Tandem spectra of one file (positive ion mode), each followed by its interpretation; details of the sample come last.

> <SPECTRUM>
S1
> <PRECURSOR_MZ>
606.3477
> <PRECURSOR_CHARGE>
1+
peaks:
59.050 (0.233) (C3H7O+)
83.086 (0.330) (C6H11+)
89.060 (0.111) (C4H9O2+)
97.101 (0.360) (C7H13+)
107.086 (0.166) (C8H11+)
111.081 (0.183) (C7H11O+)
125.096 (0.598) (C8H13O+)
135.080 (0.109) (C9H11O+)
139.075 (0.102) (C8H11O2+)
143.107 (0.128) (C8H15O2+)
153.091 (0.167) (C9H13O2+)
175.096 (0.197) (C8H15O4+)
189.112 (0.606) (C9H17O4+)
213.112 (0.455) (C11H17O4+)
227.128 (1.000) (C12H19O4+)
245.139 (0.193) (C12H21O5+)
383.206 (0.516) (C20H31O7+)
397.221 (0.213)
401.217 (0.571) (C20H33O8+)
415.235 (0.291) (C21H35O8+ (C8H17NO4 lost))
553.303 (0.135) (C29H45O10+ (2 H2O + NH3 lost))
571.311 (0.160) (C29H47O11+ (H2O + NH3 lost))
$$$$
Tentative composition C29H52NO12+. RT = 4.6 min

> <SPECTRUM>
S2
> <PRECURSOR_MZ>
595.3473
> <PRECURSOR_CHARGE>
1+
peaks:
67.055 (0.073) (C5H7+)
83.086 (0.056) (C6H11+)
89.060 (0.342) (C4H9O2+)
97.101 (0.124) (C7H13+)
105.070 (0.059) (C8H9+)
121.101 (0.079) (C9H13+)
125.096 (0.134) (C8H13O+)
133.086 (0.186) (C6H13O3+)
141.091 (0.059) (C8H13O2+)
189.112 (0.073) (C9H17O4+)
209.116 (0.080)
211.094 (0.074)
251.125 (0.075)
267.121 (0.086)
281.137 (0.066)
293.173 (0.210)
351.216 (0.317) (C20H31O5+)
398.886 (0.058)
407.243 (0.265) (C23H35O6+ (C9H16O4 lost))
495.257 (0.057)
498.103 (0.057)
595.346 (1.000) (C32H51O10+ precursor)
$$$$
Tentative composition C32H51O10+. This scan alone may not settle the call. RT = 4.6 min

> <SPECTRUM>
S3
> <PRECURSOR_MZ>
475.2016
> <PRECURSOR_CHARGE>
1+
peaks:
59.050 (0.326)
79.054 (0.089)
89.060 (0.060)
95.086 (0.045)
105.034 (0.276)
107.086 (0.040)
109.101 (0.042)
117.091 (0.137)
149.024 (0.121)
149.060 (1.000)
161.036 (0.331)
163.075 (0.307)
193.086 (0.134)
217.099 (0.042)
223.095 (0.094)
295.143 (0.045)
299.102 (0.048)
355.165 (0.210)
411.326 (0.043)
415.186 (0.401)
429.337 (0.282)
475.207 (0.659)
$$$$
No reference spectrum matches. No confident formula. Low-mass fragments fit 117.091 C6H13O2+, 89.060 C4H9O2+, 79.054 C6H7+, 59.050 C3H7O+. RT = 4.6 min

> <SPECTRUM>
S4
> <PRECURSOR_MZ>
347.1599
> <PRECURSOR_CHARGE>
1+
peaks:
69.070 (0.127) (C5H9+)
71.086 (0.120) (C5H11+)
81.070 (0.222) (C6H9+)
85.065 (0.133) (C5H9O+)
89.060 (0.152)
93.070 (0.221) (C7H9+)
95.086 (0.373) (C7H11+)
99.080 (0.116) (C6H11O+)
105.034 (0.262) (C7H5O+)
107.086 (0.318) (C8H11+)
109.101 (0.322) (C8H13+)
121.101 (0.224) (C9H13+)
123.117 (0.250) (C9H15+)
133.101 (0.172) (C10H13+)
135.116 (0.171) (C10H15+)
143.023 (0.495)
149.133 (0.165) (C11H17+ (C7H6N2O5 lost))
153.052 (0.479)
159.116 (0.119) (C12H15+ (C6H8N2O5 lost))
217.097 (1.000) (C12H13N2O2+ (C6H10O3 lost))
291.097 (0.187) (C14H15N2O5+ (C4H8 lost))
329.247 (0.180)
$$$$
Tentative composition C18H23N2O5+. This spectrum alone may not be enough to confirm it. RT = 4.6 min

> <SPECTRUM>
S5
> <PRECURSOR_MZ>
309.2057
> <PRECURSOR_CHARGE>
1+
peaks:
67.055 (0.082) (C5H7+)
69.070 (0.056) (C5H9+)
71.086 (0.084) (C5H11+)
81.070 (0.103) (C6H9+)
83.086 (0.061) (C6H11+)
93.070 (0.088) (C7H9+)
95.086 (0.107) (C7H11+)
99.081 (0.059) (C6H11O+)
107.086 (0.073) (C8H11+)
109.101 (0.074) (C8H13+)
121.101 (0.063) (C9H13+ (C9H16O4 lost))
123.080 (0.096) (C8H11O+ (C10H18O3 lost))
139.076 (0.085) (C8H11O2+ (C10H18O2 lost))
147.117 (0.055) (C11H15+ (C7H14O4 lost))
151.076 (0.063) (C9H11O2+ (C9H18O2 lost))
167.107 (0.058) (C10H15O2+ (C8H14O2 lost))
179.107 (0.099) (C11H15O2+ (C7H14O2 lost))
193.122 (0.101) (C12H17O2+ (C6H12O2 lost))
263.202 (0.065) (C17H27O2+ (CH2O2 lost))
273.185 (0.070) (C18H25O2+ (2 H2O lost))
291.196 (0.360) (C18H27O3+ (H2O lost))
309.206 (1.000) (C18H29O4+ precursor)
$$$$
A weak lead: FA 18:4;O2, C18H28O4, [M+H]+. RT = 4.6 min

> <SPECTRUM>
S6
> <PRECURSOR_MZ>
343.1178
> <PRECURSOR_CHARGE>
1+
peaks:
95.016 (0.054)
95.086 (0.054) (C7H11+)
105.034 (0.142) (C7H5O+)
133.029 (0.428) (C8H5O2+)
149.060 (1.000) (C9H9O2+ (C10H10O4 lost))
177.055 (0.150) (C10H9O3+ (C9H10O3 lost))
240.233 (0.041)
325.256 (0.045)
$$$$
C19H19O6+; most likely C19H18O6 as [M+H]+. No structure assigned. RT = 4.6 min.
Structure candidates for C19H18O6 [M+H]+, most likely first: 2-[2-(2-oxo-2-phenylacetyl)oxyethoxy]ethyl benzoate, O=C(OCCOCCOC(=O)c1ccccc1)C(=O)c1ccccc1 0.30; O=Cc1ccccc1C(=O)OCCOCCOC(=O)c1ccccc1 (in silico) 0.03; not listed 0.67

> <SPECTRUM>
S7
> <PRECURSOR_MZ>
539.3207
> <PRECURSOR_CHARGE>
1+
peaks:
55.055 (0.172) (C4H7+)
59.050 (0.075) (C3H7O+)
67.055 (0.182) (C5H7+)
69.070 (0.066) (C5H9+)
79.055 (0.102) (C6H7+)
81.070 (0.118) (C6H9+)
83.086 (0.139) (C6H11+)
93.070 (0.088) (C7H9+)
97.101 (0.590) (C7H13+)
107.086 (0.215) (C8H11+)
109.101 (0.099) (C8H13+)
125.096 (0.947) (C8H13O+)
135.080 (0.065) (C9H11O+)
143.107 (0.121) (C8H15O2+)
153.091 (0.279) (C9H13O2+)
171.102 (0.216) (C9H15O3+)
189.112 (1.000) (C9H17O4+)
227.128 (0.397) (C12H19O4+)
245.138 (0.065) (C12H21O5+)
295.191 (0.062) (C17H27O4+)
369.230 (0.131)
539.324 (0.289) (C29H47O9+ precursor)
$$$$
Tentative composition C29H47O9+. Another ion of the same compound would help confirm this. RT = 4.6 min

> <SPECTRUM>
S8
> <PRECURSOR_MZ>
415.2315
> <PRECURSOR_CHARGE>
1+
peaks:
55.055 (0.073) (C4H7+)
83.086 (0.103) (C6H11+)
97.101 (0.339) (C7H13+)
107.086 (0.092) (C8H11+)
119.086 (1.000) (C9H11+)
125.096 (0.390) (C8H13O+)
171.102 (0.052) (C9H15O3+)
189.112 (0.243) (C9H17O4+)
227.128 (0.122) (C12H19O4+ (C9H16O4 lost))
415.237 (0.149) (C21H35O8+ precursor)
$$$$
Tentative composition C21H35O8+. This scan alone may not settle the call. RT = 4.6 min

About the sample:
Organism: Homo sapiens
Acquired on: Q Exactive
Study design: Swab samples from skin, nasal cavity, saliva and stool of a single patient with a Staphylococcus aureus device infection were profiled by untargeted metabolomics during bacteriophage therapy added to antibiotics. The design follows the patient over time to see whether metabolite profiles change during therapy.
Sample metadata: clinical group: Staphylococcus aureus device infection; time: day 11; method: C18 reverse phase, positive ESI, Q Exactive; extract: methanol-water (4:1); material: saliva swab; treatment: bacteriophage therapy with antibiotics
Study: Bacteriophage
